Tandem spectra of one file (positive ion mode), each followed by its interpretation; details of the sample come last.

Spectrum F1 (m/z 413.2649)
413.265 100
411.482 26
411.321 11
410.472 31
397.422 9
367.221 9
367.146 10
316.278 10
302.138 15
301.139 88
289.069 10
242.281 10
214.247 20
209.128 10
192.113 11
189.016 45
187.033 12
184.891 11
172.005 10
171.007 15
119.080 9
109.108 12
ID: Tentatively Dioctyl Phthalate, CCCCCCCCOC(=O)c1ccccc1C(=O)OCCCCCCCC or a related isomer (C24H38O4, [M+Na]+). tR 9.4 min.

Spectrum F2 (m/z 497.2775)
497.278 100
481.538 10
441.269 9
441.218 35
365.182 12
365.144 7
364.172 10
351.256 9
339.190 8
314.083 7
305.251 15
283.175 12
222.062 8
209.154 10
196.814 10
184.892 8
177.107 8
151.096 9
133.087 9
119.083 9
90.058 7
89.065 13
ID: Composition C28H43NaO4P+; not identified further. Another ion of the same compound would help confirm this. tR 8.1 min.

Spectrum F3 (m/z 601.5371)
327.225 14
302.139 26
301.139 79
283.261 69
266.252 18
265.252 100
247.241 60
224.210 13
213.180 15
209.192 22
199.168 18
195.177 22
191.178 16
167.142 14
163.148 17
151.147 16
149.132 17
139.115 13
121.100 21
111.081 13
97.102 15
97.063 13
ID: Small ions: 97.102 C7H13+. No confident formula. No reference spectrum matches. tR 7.4 min.

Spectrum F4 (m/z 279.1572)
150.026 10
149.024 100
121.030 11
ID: No confident formula. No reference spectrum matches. tR 7.1 min.

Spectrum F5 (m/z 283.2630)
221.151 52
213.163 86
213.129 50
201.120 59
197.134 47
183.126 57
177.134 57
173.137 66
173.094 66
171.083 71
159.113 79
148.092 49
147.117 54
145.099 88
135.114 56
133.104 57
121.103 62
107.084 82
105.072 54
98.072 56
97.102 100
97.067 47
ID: Tentative composition C18H35O2+. Some main peaks are unassigned, so the spectrum may be mixed. tR 8.0 min.

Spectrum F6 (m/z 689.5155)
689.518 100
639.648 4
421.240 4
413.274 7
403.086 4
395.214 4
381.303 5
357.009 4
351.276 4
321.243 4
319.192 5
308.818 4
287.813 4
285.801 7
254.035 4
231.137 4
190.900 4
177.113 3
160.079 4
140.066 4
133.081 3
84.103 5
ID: Tentative composition C38H74O8P+. A better scan would help confirm this. tR 9.6 min.

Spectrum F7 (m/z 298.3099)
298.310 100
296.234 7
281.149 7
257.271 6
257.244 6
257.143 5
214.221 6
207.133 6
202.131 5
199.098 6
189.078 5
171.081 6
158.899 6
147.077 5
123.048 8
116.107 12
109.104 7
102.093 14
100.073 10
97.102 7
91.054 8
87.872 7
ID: Tentative composition C19H40NO+. tR 9.0 min.

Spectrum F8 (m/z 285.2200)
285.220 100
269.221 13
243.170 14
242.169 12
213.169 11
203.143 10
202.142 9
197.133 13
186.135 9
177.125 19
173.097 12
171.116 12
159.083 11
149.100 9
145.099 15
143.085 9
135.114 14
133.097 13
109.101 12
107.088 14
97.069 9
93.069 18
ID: Tentative composition C20H29O+. A better scan would help confirm this. tR 7.9 min.

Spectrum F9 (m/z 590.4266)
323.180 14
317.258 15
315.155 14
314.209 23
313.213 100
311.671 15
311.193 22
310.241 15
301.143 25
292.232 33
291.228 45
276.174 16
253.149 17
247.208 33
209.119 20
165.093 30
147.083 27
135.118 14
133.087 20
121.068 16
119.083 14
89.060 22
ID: Tentative composition C31H60NO9+. tR 7.2 min.
Assigned peaks: 135.118 C10H15+ | 165.093 C10H13O2+ | 209.119 C12H17O3+ | 247.208 C17H27O+ | 276.174 C20H22N+ | 301.143 C18H21O4+ | 310.241 C18H32NO3+ | 313.213 C21H29O2+

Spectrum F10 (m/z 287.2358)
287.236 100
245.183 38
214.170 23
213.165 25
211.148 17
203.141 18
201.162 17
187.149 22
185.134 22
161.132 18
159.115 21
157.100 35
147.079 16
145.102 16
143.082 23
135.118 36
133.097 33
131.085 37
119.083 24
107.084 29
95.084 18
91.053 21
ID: Composition C20H31O+; not identified further. tR 8.7 min.
Assigned peaks: 91.053 C7H7+ | 95.084 C7H11+ | 107.084 C8H11+ | 131.085 C10H11+ | 135.118 C10H15+ | 145.102 C11H13+ | 147.079 C10H11O+ | 157.100 C12H13+ | 159.115 C12H15+ | 161.132 C12H17+ | 185.134 C14H17+ | 187.149 C14H19+ | 201.162 C15H21+ loss of C5H10O | 203.141 C14H19O+ loss of C6H12 | 213.165 C16H21+ loss of C4H10O | 287.236 C20H31O+ precursor

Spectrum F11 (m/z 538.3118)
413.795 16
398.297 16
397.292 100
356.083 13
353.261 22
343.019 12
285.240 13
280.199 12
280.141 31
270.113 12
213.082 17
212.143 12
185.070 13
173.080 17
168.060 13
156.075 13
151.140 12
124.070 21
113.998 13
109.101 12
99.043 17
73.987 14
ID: Probably PE 20:1;O, C25H48NO9P, as [M+H]+. A better scan would help confirm this. tR 6.3 min.
Assigned peaks: 73.987 CNO3+ | 99.043 C5H7O2+ | 109.101 C8H13+ | 173.080 C8H13O4+ | 285.240 C17H33O3+ | 397.292 C23H41O5+

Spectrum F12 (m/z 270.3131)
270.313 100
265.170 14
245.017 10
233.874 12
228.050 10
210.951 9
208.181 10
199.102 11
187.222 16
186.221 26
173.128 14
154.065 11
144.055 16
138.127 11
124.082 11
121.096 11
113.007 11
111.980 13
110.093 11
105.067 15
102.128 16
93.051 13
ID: Tentative composition C18H40N+. A better scan would help confirm this. Some main peaks are unassigned, so the spectrum may be mixed. tR 6.2 min.

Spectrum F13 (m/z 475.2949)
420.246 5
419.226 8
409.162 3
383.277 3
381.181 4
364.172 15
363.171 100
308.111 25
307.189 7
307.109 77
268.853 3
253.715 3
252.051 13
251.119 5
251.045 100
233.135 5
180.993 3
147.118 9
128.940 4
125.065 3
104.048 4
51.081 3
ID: Likely formula C28H43O4P ([M+H]+, ion C28H44O4P+). Class: Organic phosphoric acids and derivatives. tR 8.1 min.
Structure candidates for C28H43O4P [M+H]+, most likely first: bis(2,4-ditert-butylphenyl) hydrogen phosphate, CC(C)(C)c1ccc(OP(=O)(O)Oc2ccc(C(C)(C)C)cc2C(C)(C)C)c(C(C)(C)C)c1: 0.30 | bis(2,6-ditert-butylphenyl) hydrogen phosphate, CC(C)(C)c1cccc(C(C)(C)C)c1OP(=O)(O)Oc1c(C(C)(C)C)cccc1C(C)(C)C: 0.07 | CC(C)(C)CC(C)(C)c1ccc(OP(=O)(O)Oc2ccc(C(C)(C)CC(C)(C)C)cc2)cc1: 0.04 | bis(3,5-ditert-butylphenyl) hydrogen phosphate, CC(C)(C)c1cc(OP(=O)(O)Oc2cc(C(C)(C)C)cc(C(C)(C)C)c2)cc(C(C)(C)C)c1: 0.03 | none of these: 0.56
Assigned peaks: 147.118 C11H15+ | 233.135 C18H17+ | 251.045 C12H12O4P+ | 307.109 C16H20O4P+ | 363.171 C20H28O4P+

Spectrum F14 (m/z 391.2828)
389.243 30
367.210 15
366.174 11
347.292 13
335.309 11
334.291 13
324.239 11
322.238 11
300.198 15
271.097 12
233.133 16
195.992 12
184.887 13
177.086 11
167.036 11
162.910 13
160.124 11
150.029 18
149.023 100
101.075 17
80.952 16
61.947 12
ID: Tentative composition C24H39O4+. Some main peaks are unassigned, so the spectrum may be mixed. tR 9.5 min.

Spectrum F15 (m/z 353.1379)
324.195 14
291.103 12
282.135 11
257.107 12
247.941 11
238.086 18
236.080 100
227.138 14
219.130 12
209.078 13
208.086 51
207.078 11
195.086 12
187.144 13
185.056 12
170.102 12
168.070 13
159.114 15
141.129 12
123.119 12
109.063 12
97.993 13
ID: Precursor loses C6H10O4 to 207.078. Small ions: 123.119 C9H15+. No confident formula. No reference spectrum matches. tR 6.3 min.

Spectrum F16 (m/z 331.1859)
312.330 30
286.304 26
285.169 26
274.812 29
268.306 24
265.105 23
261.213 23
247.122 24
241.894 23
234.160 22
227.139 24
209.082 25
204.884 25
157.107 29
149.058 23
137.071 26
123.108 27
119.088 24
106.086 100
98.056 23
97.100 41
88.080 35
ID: Small ions: 106.086 C4H12NO2+, 97.100 C7H13+. No confident formula. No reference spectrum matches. tR 6.7 min.

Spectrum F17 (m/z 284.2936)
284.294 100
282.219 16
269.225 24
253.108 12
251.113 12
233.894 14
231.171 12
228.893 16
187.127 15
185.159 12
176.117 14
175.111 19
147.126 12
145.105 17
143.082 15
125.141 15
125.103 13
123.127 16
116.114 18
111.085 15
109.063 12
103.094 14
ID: Tentative composition C18H38NO+. A better scan would help confirm this. Some main peaks are unassigned, so the spectrum may be mixed. tR 8.8 min.

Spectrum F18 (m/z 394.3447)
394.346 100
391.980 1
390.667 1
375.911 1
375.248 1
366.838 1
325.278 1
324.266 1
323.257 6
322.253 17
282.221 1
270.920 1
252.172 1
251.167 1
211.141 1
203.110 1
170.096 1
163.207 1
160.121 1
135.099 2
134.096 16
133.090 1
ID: Tentatively DODPA, CC(C)(C)CC(C)(C)c1ccc(Nc2ccc(C(C)(C)CC(C)(C)C)cc2)cc1 (C28H43N, [M+H]+). Class: Benzene and substituted derivatives. tR 10.1 min.
Structure candidates for C28H43N [M+H]+, most likely first: DODPA, CC(C)(C)CC(C)(C)c1ccc(Nc2ccc(C(C)(C)CC(C)(C)C)cc2)cc1: 0.66 | CCCCCC(C)(C)c1ccc(Nc2ccc(C(C)(C)CCCCC)cc2)cc1: 0.12 | CCC(C)(C)C(C)(C)c1ccc(Nc2ccc(C(C)(C)C(C)(C)CC)cc2)cc1: 0.04 | none of these: 0.18
Assigned peaks: 134.096 C9H12N+ | 170.096 C12H12N+ | 282.221 C20H28N+ | 322.253 C23H32N+ loss of C5H12 | 324.266 C23H34N+ loss of C5H10 | 394.346 C28H44N+ precursor

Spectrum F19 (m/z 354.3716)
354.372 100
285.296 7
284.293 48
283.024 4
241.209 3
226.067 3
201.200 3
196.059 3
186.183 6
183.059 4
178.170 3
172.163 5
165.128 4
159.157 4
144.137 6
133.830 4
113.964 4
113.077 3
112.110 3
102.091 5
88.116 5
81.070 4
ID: Likely formula C23H47NO ([M+H]+, ion C23H48NO+). Class: Fatty Acyls. tR 9.8 min.
Structure candidates for C23H47NO [M+H]+, most likely first: amylamine-C18:0, CCCCCCCCCCCCCCCCCC(=O)NCCCCC: 0.06 | N-(3-methylbutyl)octadecanamide, CCCCCCCCCCCCCCCCCC(=O)NCCC(C)C: 0.06 | none of these: 0.88
Assigned peaks: 81.070 C6H9+ | 102.091 C5H12NO+ | 112.110 C7H14N+ | 144.137 C8H18NO+ | 186.183 C11H24NO+ | 284.293 C18H38NO+ loss of C5H10 | 354.372 C23H48NO+ precursor

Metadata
Source given for the study: environmental samples
Instrument: maXis
Preparation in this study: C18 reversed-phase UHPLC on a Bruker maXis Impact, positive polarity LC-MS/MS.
Setting: cave
Material: bacterial isolate
Dataset: Cave Bacteria Metabolic Profiling
Tags: Cave Bacteria
